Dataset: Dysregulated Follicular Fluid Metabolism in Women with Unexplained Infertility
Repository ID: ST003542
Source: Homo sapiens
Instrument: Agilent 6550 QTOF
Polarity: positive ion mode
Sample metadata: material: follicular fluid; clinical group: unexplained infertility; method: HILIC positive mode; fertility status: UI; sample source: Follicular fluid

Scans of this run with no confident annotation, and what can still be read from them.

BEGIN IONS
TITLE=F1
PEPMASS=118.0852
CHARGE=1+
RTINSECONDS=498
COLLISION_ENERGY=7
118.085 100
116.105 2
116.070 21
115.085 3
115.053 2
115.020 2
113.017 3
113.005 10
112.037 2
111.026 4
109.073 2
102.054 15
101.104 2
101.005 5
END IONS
Ion formula C5H12NO2+; adduct and structure open. This scan alone may not settle the call.

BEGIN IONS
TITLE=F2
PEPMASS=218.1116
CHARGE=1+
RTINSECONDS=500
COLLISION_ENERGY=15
201.085 5 C8H13N2O4+ loss of NH3
184.057 11
159.045 7
148.077 5
147.075 49 C5H11N2O3+ loss of C3H5NO
131.052 10
130.049 100 C5H8NO3+ loss of C3H8N2O
101.070 10 C4H9N2O+
END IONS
Likely formula C8H15N3O4 ([M+H]+, ion C8H16N3O4+). Class: Carboxylic acids and derivatives. This scan alone may not settle the call.
Possible structures for C8H15N3O4 [M+H]+ (probability): Alanyl-l-glutamine, CC(N)C(=O)NC(CCC(N)=O)C(=O)O (0.42); none of these (0.58)

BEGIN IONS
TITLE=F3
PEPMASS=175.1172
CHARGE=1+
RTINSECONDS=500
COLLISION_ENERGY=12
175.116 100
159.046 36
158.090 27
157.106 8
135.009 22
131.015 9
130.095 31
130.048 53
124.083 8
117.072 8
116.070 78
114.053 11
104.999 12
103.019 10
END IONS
Best ion formula, uncertain: C6H15N4O2+. This scan alone may not settle the call.

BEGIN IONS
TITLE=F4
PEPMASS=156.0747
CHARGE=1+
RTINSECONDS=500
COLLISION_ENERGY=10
156.075 18 C6H10N3O2+ (precursor)
131.015 3
129.034 3
116.998 8
111.071 4
111.052 7
110.070 100 C5H8N3+ histidine immonium
END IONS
[M+H]+ of C6H9N3O2, probably histidine, NC(Cc1c[nH]cn1)C(=O)O. Class: Carboxylic acids and derivatives. This scan alone may not settle the call.
Possible structures for C6H9N3O2 [M+H]+ (probability): histidine, NC(Cc1c[nH]cn1)C(=O)O (0.86); none of these (0.14)

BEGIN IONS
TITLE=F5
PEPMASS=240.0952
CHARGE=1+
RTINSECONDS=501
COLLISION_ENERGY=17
235.058 14
192.053 11
169.056 18 C5H10N2NaO3+ loss of C3H5NO
164.034 8
159.045 8
152.035 30
151.045 9
132.118 5
131.116 100 C6H15N2O+
128.094 11
123.050 8
113.105 6 C6H13N2+
112.097 13
112.037 5
END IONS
[M+Na]+ of C8H15N3O4; probably Alanyl-l-glutamine, CC(N)C(=O)NC(CCC(N)=O)C(=O)O or a near isomer. Class: Carboxylic acids and derivatives. This scan alone may not settle the call.
Possible structures for C8H15N3O4 [M+Na]+ (probability): Alanyl-l-glutamine, CC(N)C(=O)NC(CCC(N)=O)C(=O)O (0.85); none of these (0.15)

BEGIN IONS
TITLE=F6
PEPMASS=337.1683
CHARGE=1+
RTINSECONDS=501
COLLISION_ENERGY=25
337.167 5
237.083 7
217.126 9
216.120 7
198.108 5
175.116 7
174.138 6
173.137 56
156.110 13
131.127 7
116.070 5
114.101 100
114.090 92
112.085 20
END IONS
Small ions: 131.127 C5H15N4+, 114.101 C5H12N3+, 112.085 C5H10N3+.

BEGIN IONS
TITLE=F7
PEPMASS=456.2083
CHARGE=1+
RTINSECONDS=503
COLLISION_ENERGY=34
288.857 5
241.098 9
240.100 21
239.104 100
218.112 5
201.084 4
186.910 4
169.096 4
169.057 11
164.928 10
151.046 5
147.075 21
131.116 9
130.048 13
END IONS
Small ions: 147.075 C5H11N2O3+, 130.048 C5H8NO3+.

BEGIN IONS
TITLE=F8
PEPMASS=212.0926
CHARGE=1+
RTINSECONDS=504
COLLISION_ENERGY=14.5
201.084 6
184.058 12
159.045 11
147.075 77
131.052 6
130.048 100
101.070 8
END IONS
Not annotated.

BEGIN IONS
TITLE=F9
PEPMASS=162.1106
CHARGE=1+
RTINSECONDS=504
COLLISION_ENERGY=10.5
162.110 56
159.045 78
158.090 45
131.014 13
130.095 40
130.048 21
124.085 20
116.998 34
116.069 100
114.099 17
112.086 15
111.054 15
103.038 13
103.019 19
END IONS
Best ion formula, uncertain: C7H16NO3+. The call may need more than this one scan. Much of the strong signal is not assigned to this ion.

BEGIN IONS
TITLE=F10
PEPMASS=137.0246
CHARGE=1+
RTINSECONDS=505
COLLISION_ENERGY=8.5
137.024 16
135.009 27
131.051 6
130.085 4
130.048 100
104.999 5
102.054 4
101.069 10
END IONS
Unassigned.

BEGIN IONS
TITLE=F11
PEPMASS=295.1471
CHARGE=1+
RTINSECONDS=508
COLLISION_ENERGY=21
208.057 34
194.041 18
186.910 23
175.117 21
173.137 33
158.081 18
133.095 21 C5H13N2O2+
130.048 67 C5H8NO3+
128.069 33 C6H10NO2+
116.069 100 C5H10NO2+
114.101 51
114.090 44 C6H12NO+
114.053 60
109.026 24
END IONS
Best ion formula, uncertain: C11H23N2O7+. The call may need more than this one scan.

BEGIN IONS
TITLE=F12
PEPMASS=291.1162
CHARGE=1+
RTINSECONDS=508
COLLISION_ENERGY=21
283.066 9
261.084 13
242.100 18
216.121 11 C10H18NO4+ loss of CHNO3
186.909 13
173.138 25
164.928 15
130.048 20 C5H8NO3+
128.069 12 C6H10NO2+
116.069 100 C5H10NO2+
114.101 45
114.090 31 C6H12NO+
114.053 37 C5H8NO2+
112.085 11
END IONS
Best ion formula, uncertain: C11H19N2O7+. This ion alone may not settle the call.

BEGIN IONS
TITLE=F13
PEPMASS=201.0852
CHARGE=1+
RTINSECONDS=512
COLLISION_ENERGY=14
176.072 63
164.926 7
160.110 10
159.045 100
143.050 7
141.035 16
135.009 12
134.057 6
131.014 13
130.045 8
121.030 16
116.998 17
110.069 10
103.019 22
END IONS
Ion formula C8H13N2O4+; adduct and structure open. This ion alone may not settle the call. Much of the strong signal is not assigned to this ion.

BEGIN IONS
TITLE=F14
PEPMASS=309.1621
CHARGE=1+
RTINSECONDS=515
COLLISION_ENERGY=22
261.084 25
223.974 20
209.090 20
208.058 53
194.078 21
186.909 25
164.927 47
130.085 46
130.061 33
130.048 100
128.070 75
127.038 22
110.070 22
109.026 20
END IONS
Small ions: 130.048 C5H8NO3+, 110.070 C5H8N3+. Possible markers: 110.070 (histidine immonium). The spectrum may be mixed.

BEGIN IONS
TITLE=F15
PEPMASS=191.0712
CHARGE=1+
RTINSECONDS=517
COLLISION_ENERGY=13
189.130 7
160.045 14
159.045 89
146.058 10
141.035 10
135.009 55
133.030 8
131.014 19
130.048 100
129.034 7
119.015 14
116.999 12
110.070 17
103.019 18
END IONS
Probably not a sample metabolite as such: iron adduct ion, FeC7H19O2+.

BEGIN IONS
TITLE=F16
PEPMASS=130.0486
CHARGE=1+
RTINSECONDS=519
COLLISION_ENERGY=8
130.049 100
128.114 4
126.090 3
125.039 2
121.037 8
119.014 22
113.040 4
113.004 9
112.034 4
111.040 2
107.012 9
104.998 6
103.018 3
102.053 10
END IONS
Best ion formula, uncertain: C5H8NO3+.

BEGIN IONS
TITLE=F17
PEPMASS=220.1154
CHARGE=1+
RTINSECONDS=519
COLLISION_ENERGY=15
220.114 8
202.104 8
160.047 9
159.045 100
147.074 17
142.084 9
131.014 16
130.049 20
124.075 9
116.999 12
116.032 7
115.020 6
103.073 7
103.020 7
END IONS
Best ion formula, uncertain: C9H18NO5+. This scan alone may not settle the call. Much of the strong signal is not assigned to this ion.

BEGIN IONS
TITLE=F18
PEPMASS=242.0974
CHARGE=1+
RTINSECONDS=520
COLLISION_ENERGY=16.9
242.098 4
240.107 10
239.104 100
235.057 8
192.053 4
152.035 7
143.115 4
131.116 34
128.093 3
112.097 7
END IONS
Best ion formula, uncertain: C9H17NNaO5+. This ion alone may not settle the call. Much of the strong signal is not assigned to this ion.

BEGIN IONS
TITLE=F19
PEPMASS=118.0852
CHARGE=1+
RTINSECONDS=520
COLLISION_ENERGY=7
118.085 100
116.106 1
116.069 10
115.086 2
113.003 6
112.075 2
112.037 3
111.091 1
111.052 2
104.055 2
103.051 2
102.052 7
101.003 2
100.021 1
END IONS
Ion formula C5H12NO2+; adduct and structure open. This scan alone may not settle the call.

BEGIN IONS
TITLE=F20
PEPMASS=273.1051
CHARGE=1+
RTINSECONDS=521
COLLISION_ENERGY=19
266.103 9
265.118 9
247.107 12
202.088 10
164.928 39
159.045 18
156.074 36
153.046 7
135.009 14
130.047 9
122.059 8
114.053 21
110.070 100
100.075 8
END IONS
Small ions: 114.053 C5H8NO2+, 110.070 C5H8N3+. Possible markers: 110.070 (histidine immonium).

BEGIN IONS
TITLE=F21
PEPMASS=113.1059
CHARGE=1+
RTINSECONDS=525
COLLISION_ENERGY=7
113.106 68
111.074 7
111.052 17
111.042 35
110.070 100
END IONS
Best ion formula, uncertain: C6H13N2+. May be an in-source fragment. Much of the strong signal is not assigned to this ion.

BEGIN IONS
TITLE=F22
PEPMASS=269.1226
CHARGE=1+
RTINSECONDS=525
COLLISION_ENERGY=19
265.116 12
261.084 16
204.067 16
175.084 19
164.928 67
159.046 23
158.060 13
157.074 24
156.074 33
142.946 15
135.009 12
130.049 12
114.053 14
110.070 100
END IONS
Ion formula C11H17N4O4+; adduct and structure open. This scan alone may not settle the call.

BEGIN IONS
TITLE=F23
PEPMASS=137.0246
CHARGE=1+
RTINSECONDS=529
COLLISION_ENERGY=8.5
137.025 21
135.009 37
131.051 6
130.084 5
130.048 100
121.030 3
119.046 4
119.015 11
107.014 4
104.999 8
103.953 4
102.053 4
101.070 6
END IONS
Mass differences fit H2O to 119.015.

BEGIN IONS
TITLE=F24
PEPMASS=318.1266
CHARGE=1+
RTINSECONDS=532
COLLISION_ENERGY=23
238.115 33
190.094 55
164.927 28
161.068 13
156.075 49 C6H10N3O2+
154.096 100 C7H12N3O+
152.080 11 C7H10N3O+
136.085 12 C7H10N3+
127.037 12 C6H7O3+
124.085 16
112.085 25 C5H10N3+
111.053 27
110.070 55 C5H8N3+
109.062 12 C5H7N3+•
END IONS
Best ion formula, uncertain: C12H20N3O7+.
Possible structures for C12H19N3O7 [M+H]+ (probability): O=C(O)C(Cc1cnc[nH]1)NC1OC(CO)C(O)C(O)C1O (0.18); N-(1-Deoxy-1-fructosyl)histidine, O=C(O)C(Cc1c[nH]cn1)NCC1(O)OC(CO)C(O)C1O (0.17); none of these (0.65)

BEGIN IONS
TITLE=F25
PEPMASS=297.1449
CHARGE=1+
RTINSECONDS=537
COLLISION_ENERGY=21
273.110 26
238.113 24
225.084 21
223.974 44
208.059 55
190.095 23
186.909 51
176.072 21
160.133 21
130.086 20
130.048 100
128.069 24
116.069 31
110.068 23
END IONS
Small ions: 160.133 C8H18NO2+, 116.069 C5H10NO2+.

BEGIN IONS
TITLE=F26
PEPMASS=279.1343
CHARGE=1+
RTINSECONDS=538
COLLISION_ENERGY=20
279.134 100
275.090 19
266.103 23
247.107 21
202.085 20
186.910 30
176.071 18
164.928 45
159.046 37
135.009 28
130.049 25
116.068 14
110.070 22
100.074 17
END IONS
Small ions: 130.049 C5H8NO3+, 110.070 C5H8N3+. Possible markers: 110.070 (histidine immonium).

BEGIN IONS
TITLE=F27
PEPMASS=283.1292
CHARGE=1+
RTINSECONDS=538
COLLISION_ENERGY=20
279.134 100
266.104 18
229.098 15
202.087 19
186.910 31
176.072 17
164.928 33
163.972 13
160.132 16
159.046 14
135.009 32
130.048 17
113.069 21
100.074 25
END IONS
Best ion formula, uncertain: C10H23N2O5S+. This scan alone may not settle the call.

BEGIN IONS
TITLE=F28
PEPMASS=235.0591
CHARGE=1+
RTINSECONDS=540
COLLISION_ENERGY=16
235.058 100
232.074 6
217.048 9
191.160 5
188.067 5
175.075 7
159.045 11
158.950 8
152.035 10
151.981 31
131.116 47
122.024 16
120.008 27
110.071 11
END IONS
Mass differences fit H2O to 217.048.

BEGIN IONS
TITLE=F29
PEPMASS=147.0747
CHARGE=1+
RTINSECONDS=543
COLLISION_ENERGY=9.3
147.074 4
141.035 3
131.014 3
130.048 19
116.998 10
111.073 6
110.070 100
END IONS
Best ion formula, uncertain: C5H11N2O3+. This ion alone may not settle the call. Much of the strong signal is not assigned to this ion.
